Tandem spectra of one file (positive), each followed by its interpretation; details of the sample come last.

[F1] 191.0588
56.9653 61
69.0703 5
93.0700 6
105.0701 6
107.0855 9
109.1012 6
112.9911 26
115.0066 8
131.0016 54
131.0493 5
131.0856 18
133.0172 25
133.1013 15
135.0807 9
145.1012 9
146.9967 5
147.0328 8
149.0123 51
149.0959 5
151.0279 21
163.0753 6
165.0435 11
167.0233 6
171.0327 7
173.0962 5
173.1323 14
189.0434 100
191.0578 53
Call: Reads as calcium adduct ion (CaC6H15O4+). (p = 0.63). It comes off at 227 s.

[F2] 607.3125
213.0785 2
229.0744 12
241.1105 3
247.0859 9 C16H11N2O+
251.0951 6
259.1221 3
269.1063 30
287.1170 10 C19H15N2O+
333.1725 13 C22H23NO2+•
351.1844 26 C25H23N2+
369.1950 100 C25H25N2O+
387.2057 67 C25H27N2O2+
410.2202 4
433.0540 2
504.5544 2
607.3149 3 C33H43N4O7+ precursor
Call: Ion C33H43N4O7+, likely [M+H]+ of C33H42N4O7; structure open. Likely class: Tetrapyrroles and derivatives. This scan alone may not settle the call. (p = 0.86). It comes off at 229 s.

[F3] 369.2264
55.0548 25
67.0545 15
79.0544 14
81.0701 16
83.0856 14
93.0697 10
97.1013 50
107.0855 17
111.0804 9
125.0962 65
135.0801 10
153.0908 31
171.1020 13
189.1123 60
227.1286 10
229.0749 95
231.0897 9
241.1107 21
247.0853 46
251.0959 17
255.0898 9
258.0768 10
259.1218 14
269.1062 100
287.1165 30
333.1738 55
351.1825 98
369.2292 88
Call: Composition C20H33O6+; not identified further. This scan alone may not settle the call. It comes off at 229 s.

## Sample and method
Source: Homo sapiens
MS platform: Q Exactive
Study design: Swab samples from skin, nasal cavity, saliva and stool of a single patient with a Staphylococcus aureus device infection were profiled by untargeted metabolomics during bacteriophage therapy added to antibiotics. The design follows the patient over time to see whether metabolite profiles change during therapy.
Run details: extract: ethanol-water (1:1); material: nasal cavity swab; time: day 25; clinical group: Staphylococcus aureus device infection; method: C18 reverse phase, positive ESI, Q Exactive; treatment: bacteriophage therapy with antibiotics
Study: Bacteriophage
Tags: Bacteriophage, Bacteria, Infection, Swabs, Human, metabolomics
